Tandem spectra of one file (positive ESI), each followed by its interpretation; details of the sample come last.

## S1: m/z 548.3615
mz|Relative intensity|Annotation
87.0427|140|C4H7O2+
89.0599|895|C4H9O2+
133.0847|1000|C6H13O3+
177.1109|606|C8H17O4+
178.1159|164|
219.1270|80|
221.1342|94|
290.1046|89|
503.3095|129|
548.3626|230|C24H54NO12+ (precursor)
Result: Best ion formula, uncertain: C24H54NO12+. The call may need more than this one scan. Eluted at 1.1 min.

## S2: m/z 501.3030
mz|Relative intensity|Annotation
261.1295|8|C10H22NaO6+
275.1103|12|
319.1354|104|
320.1390|12|
443.2973|54|
444.2988|17|
501.3030|1000|C24H46NaO9+ (precursor)
Result: [M+Na]+ of C24H46O9; probably CCCCCCCCCCCC(=O)OCCOCCOCCOCCOCCOCC(=O)O or a near isomer. Class: Carboxylic acids and derivatives. Eluted at 4.5 min.
Structure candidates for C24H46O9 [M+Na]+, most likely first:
0.74 CCCCCCCCCCCC(=O)OCCOCCOCCOCCOCCOCC(=O)O
0.26 something else

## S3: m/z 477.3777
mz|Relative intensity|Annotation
283.2621|1000|C18H35O2+ (C8H18O5 lost)
284.2651|169|
311.2908|49|
474.3090|152|
474.8125|67|
Result: Tentatively CCCCCCCCCCCCCCCC(=O)OCCOCCOCCOCCOCCO or a related isomer (C26H52O7, [M+H]+). Class: Fatty Acyls. Eluted at 5.9 min.
Structure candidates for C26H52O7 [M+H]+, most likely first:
0.65 CCCCCCCCCCCCCCCC(=O)OCCOCCOCCOCCOCCO
0.35 something else

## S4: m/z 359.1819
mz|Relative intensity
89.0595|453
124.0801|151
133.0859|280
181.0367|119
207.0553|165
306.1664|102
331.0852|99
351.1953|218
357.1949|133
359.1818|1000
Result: Fragments with one fitting formula: 133.0859 C6H13O3+, 89.0595 C4H9O2+. Commonly read as 133.0859 (polyethylene glycol unit), 89.0595 (polyethylene glycol unit), though other structures fit. No formula scored well. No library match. Eluted at 2.4 min.

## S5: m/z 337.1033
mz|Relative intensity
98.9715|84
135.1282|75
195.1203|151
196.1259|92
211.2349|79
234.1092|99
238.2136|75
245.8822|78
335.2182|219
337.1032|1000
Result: Best ion formula, uncertain: C18H18NaO5+. This scan alone may not settle the call. Eluted at 4.0 min.

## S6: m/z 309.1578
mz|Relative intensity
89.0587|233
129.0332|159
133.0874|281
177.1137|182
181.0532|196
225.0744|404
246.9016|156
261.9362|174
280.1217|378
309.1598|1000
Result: Mass differences fit C5H8O4 to 177.1137. Fragments with one fitting formula: 89.0587 C4H9O2+. Commonly read as 89.0587 (polyethylene glycol unit), though other structures fit. No formula scored well. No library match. Eluted at 1.8 min.

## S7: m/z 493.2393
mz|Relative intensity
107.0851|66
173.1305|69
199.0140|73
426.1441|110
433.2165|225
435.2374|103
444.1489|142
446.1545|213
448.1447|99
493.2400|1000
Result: Mass differences fit C2H4O2 to 433.2165. Fragments with one fitting formula: 107.0851 C8H11+. No formula scored well. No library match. Eluted at 3.5 min.

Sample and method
Organism or sample type: Homo sapiens
MS platform: maXis
Run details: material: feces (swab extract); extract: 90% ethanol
Title: AMG 500 09202016
